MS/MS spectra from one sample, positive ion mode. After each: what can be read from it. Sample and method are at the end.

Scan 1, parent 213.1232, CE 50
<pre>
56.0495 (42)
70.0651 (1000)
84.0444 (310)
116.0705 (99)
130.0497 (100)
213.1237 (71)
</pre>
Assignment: Tentatively Pro-Pro, O=C(O)C1CCCN1C(=O)C1CCCN1 or a related isomer (C10H16N2O3, [M+H]+). Class: Carboxylic acids and derivatives. Eluted at 486 s.
Ranked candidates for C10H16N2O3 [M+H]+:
Pro-Pro, O=C(O)C1CCCN1C(=O)C1CCCN1, p=0.67
none of these, p=0.33
Assigned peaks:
m/z 213.1237 C10H17N2O3+ (precursor)
m/z 130.0497 C5H8NO3+
m/z 116.0705 C5H10NO2+
m/z 84.0444 C4H6NO+
m/z 70.0651 C4H8N+
m/z 56.0495 C3H6N+

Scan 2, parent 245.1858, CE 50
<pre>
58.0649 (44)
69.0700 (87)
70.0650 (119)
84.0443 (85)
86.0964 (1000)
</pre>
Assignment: Tentatively H-Leu-Ile-OH, CCC(C)C(NC(=O)C(N)CC(C)C)C(=O)O or a related isomer (C12H24N2O3, [M+H]+). Class: Carboxylic acids and derivatives. Eluted at 486 s.
Assigned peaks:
m/z 86.0964 C5H12N+
m/z 84.0443 C4H6NO+
m/z 70.0650 C4H8N+
m/z 69.0700 C5H9+
m/z 58.0649 C3H8N+

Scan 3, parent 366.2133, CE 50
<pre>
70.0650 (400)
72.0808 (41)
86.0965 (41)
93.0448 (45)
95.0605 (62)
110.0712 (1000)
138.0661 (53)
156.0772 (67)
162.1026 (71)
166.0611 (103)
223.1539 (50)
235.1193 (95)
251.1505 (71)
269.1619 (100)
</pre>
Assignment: Tentatively CCC(C)C(NC(=O)C(Cc1cnc[nH]1)NC(=O)C1CCCN1)C(=O)O or a related isomer (C17H27N5O4, [M+H]+). Eluted at 486 s.
Ranked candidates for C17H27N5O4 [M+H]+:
CC(C)CC(NC(=O)C(Cc1cnc[nH]1)NC(=O)C1CCCN1)C(=O)O, p=0.29
CCC(C)C(NC(=O)C(Cc1cnc[nH]1)NC(=O)C1CCCN1)C(=O)O, p=0.14
none of these, p=0.57
Assigned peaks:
m/z 269.1619 C14H23NO4+•
m/z 251.1505 C12H19N4O2+
m/z 235.1193 C11H15N4O2+
m/z 166.0611 C7H8N3O2+
m/z 162.1026 C9H12N3+
m/z 156.0772 C6H10N3O2+
m/z 138.0661 C6H8N3O+
m/z 110.0712 C5H8N3+
m/z 95.0605 C5H7N2+
m/z 93.0448 C5H5N2+
m/z 86.0965 C5H12N+
m/z 72.0808 C4H10N+
m/z 70.0650 C4H8N+

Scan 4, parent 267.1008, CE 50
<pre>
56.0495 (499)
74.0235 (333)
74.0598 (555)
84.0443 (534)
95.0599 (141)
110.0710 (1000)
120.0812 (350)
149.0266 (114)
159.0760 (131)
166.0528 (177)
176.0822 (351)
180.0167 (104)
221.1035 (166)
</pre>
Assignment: Likely formula C9H18N2O5S ([M+H]+, ion C9H19N2O5S+). Eluted at 486 s.
Assigned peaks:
m/z 166.0528 C5H12NO3S+
m/z 159.0760 C6H11N2O3+
m/z 149.0266 C5H9O3S+
m/z 120.0812 C8H10N+
m/z 95.0599 C5H7N2+
m/z 84.0443 C4H6NO+
m/z 74.0598 C3H8NO+
m/z 74.0235 C2H4NO2+
m/z 56.0495 C3H6N+

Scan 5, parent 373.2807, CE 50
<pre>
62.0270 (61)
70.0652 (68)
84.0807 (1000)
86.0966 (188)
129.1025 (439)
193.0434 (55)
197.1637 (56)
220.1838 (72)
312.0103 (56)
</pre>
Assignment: Tentatively Leu-Lys-Leu, CC(C)CC(N)C(=O)NC(CCCCN)C(=O)NC(CC(C)C)C(=O)O or a related isomer (C18H36N4O4, [M+H]+). Class: Polypeptides. Eluted at 487 s.
Assigned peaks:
m/z 197.1637 C11H21N2O+
m/z 129.1025 C6H13N2O+
m/z 86.0966 C5H12N+
m/z 84.0807 C5H10N+
m/z 70.0652 C4H8N+

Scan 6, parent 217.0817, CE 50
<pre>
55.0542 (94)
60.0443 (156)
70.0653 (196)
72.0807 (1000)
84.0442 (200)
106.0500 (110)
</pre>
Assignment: Best ion formula, uncertain: C8H13N2O5+. The spectrum may be mixed. Eluted at 487 s.
Ranked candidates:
O=C1CCC(C(=O)NC(CO)C(=O)O)N1 as [M+H]+, p=0.08
H-glu-ser-oh, NC(CCC(=O)O)C(=O)NC(CO)C(=O)O as [M+H-H2O]+, p=0.04
none of these, p=0.88
Assigned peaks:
m/z 106.0500 C3H8NO3+
m/z 84.0442 C4H6NO+
m/z 72.0807 C4H10N+
m/z 70.0653 C4H8N+
m/z 60.0443 C2H6NO+
m/z 55.0542 C4H7+

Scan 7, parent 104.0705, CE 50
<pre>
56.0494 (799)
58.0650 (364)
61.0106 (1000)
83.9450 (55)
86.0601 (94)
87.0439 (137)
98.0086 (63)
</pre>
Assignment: Likely formula C4H9NO2 ([M+H]+, ion C4H10NO2+). Eluted at 487 s.
Ranked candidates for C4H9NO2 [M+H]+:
(3-aminooxetan-3-yl)methanol, NC1(CO)COC1, p=0.11
none of these, p=0.89
Assigned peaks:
m/z 87.0439 C4H7O2+
m/z 86.0601 C4H8NO+
m/z 58.0650 C3H8N+
m/z 56.0494 C3H6N+

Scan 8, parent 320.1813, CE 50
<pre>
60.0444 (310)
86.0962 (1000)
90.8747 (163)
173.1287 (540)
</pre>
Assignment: Best ion formula, uncertain: C13H26N3O6+. Eluted at 487 s.
Ranked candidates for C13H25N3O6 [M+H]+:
Ser-Ile-Thr, CCC(C)C(NC(=O)C(N)CO)C(=O)NC(C(=O)O)C(C)O, p=0.08
Ser-Leu-Thr, CC(C)CC(NC(=O)C(N)CO)C(=O)NC(C(=O)O)C(C)O, p=0.06
none of these, p=0.86
Assigned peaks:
m/z 173.1287 C8H17N2O2+
m/z 86.0962 C5H12N+
m/z 60.0444 C2H6NO+

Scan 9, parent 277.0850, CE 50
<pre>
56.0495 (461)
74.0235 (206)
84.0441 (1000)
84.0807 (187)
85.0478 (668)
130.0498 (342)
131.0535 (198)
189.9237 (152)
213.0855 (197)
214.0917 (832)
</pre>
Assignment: Likely formula C10H16N2O5S ([M+H]+, ion C10H17N2O5S+). Class: Carboxylic acids and derivatives. Eluted at 487 s.
Assigned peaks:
m/z 130.0498 C5H8NO3+
m/z 84.0807 C5H10N+
m/z 84.0441 C4H6NO+
m/z 74.0235 C2H4NO2+
m/z 56.0495 C3H6N+

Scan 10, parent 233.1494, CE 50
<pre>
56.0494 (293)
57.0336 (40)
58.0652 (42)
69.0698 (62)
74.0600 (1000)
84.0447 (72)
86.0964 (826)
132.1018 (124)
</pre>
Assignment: Likely formula C10H20N2O4 ([M+H]+, ion C10H21N2O4+). Class: Carboxylic acids and derivatives. Eluted at 488 s.
Ranked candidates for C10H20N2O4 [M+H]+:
Threonylleucine, CC(C)CC(NC(=O)C(N)C(C)O)C(=O)O, p=0.30
Thr-Ile, CCC(C)C(NC(=O)C(N)C(C)O)C(=O)O, p=0.10
none of these, p=0.60
Assigned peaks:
m/z 132.1018 C6H14NO2+
m/z 86.0964 C5H12N+
m/z 84.0447 C4H6NO+
m/z 74.0600 C3H8NO+
m/z 69.0698 C5H9+
m/z 58.0652 C3H8N+
m/z 57.0336 C3H5O+
m/z 56.0494 C3H6N+

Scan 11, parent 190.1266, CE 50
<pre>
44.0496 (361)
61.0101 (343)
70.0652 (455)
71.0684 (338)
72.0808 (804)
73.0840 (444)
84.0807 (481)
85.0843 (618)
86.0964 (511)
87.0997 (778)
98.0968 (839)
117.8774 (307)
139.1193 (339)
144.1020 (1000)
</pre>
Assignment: Best ion formula, uncertain: C9H20NOS+. This scan alone may not settle the call. Some main peaks are unassigned, so the spectrum may be mixed. Eluted at 488 s.

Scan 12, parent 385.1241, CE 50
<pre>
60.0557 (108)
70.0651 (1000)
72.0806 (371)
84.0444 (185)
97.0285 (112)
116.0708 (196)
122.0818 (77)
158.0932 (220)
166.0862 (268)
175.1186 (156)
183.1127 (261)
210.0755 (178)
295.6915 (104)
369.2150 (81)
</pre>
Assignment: Low-mass fragments fit 166.0862 C9H12NO2+, 116.0708 C5H10NO2+, 97.0285 C5H5O2+, 84.0444 C4H6NO+, 72.0806 C4H10N+, 70.0651 C4H8N+. The spectrum may be mixed. Eluted at 488 s.

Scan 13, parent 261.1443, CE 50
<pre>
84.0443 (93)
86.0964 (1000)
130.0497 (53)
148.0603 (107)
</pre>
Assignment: Likely Leu-Glu, CC(C)CC(N)C(=O)NC(CCC(=O)O)C(=O)O or a close isomer (C11H20N2O5, [M+H]+). Class: Carboxylic acids and derivatives. Eluted at 489 s.
Ranked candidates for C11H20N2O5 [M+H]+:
Leu-Glu, CC(C)CC(N)C(=O)NC(CCC(=O)O)C(=O)O, p=0.88
none of these, p=0.12
Assigned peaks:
m/z 148.0603 C5H10NO4+
m/z 130.0497 C5H8NO3+
m/z 86.0964 C5H12N+
m/z 84.0443 C4H6NO+

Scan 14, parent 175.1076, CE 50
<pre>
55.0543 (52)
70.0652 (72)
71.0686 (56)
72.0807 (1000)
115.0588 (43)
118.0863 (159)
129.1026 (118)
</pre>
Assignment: Tentatively Gly-Val, CC(C)C(NC(=O)CN)C(=O)O or a related isomer (C7H14N2O3, [M+H]+). Class: Carboxylic acids and derivatives. Eluted at 489 s.
Ranked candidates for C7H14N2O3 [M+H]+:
Gly-Val, CC(C)C(NC(=O)CN)C(=O)O, p=0.56
Glycylnorvaline, CCCC(NC(=O)CN)C(=O)O, p=0.04
none of these, p=0.40
Assigned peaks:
m/z 129.1026 C6H13N2O+
m/z 118.0863 C5H12NO2+
m/z 72.0807 C4H10N+
m/z 70.0652 C4H8N+
m/z 55.0543 C4H7+

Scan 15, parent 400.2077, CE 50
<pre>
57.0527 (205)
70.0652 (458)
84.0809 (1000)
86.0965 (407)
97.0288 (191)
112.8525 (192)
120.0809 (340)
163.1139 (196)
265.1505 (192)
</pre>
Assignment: Best ion formula, uncertain: C18H30N3O7+. This ion alone may not settle the call. Eluted at 489 s.
Assigned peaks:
m/z 120.0809 C8H10N+
m/z 97.0288 C5H5O2+
m/z 86.0965 C5H12N+
m/z 84.0809 C5H10N+
m/z 70.0652 C4H8N+

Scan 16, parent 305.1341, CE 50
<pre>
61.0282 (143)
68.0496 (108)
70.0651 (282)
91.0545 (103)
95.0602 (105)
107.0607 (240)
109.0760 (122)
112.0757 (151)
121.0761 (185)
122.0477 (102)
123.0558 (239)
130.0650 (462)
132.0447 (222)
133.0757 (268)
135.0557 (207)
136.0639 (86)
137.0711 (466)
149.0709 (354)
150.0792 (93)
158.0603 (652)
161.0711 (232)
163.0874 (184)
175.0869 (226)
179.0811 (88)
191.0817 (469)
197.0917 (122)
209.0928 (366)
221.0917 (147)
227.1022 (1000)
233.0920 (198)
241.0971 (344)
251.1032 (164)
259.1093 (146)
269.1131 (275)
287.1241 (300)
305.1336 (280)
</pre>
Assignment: Likely Deoxyfructosazine, OCC(O)C(O)Cc1cnc(C(O)C(O)C(O)CO)cn1 or a close isomer (C12H20N2O7, [M+H]+). Class: Diazines. Eluted at 490 s.
Ranked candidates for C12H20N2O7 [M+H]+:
Deoxyfructosazine, OCC(O)C(O)Cc1cnc(C(O)C(O)C(O)CO)cn1, p=0.30
OCC(O)C(O)Cc1cncc(C(O)C(O)C(O)CO)n1, p=0.11
none of these, p=0.59
Assigned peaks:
m/z 305.1336 C12H21N2O7+ (precursor)
m/z 287.1241 C12H19N2O6+
m/z 269.1131 C12H17N2O5+
m/z 251.1032 C12H15N2O4+
m/z 233.0920 C12H13N2O3+
m/z 227.1022 C10H15N2O4+
m/z 221.0917 C11H13N2O3+
m/z 209.0928 C10H13N2O3+
m/z 197.0917 C9H13N2O3+
m/z 191.0817 C10H11N2O2+
m/z 179.0811 C9H11N2O2+
m/z 175.0869 C10H11N2O+
m/z 163.0874 C9H11N2O+
m/z 161.0711 C9H9N2O+
m/z 158.0603 C10H8NO+
m/z 149.0709 C8H9N2O+
m/z 137.0711 C7H9N2O+
m/z 135.0557 C7H7N2O+
m/z 133.0757 C8H9N2+
m/z 132.0447 C8H6NO+
m/z 130.0650 C9H8N+
m/z 123.0558 C6H7N2O+
m/z 122.0477 C6H6N2O+•
m/z 121.0761 C7H9N2+
m/z 112.0757 C6H10NO+
m/z 109.0760 C6H9N2+
m/z 107.0607 C6H7N2+
m/z 95.0602 C5H7N2+
m/z 91.0545 C7H7+
m/z 70.0651 C4H8N+
m/z 68.0496 C4H6N+
m/z 61.0282 C2H5O2+

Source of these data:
MS platform: Thermo Orbitrap Exploris 240
Sample: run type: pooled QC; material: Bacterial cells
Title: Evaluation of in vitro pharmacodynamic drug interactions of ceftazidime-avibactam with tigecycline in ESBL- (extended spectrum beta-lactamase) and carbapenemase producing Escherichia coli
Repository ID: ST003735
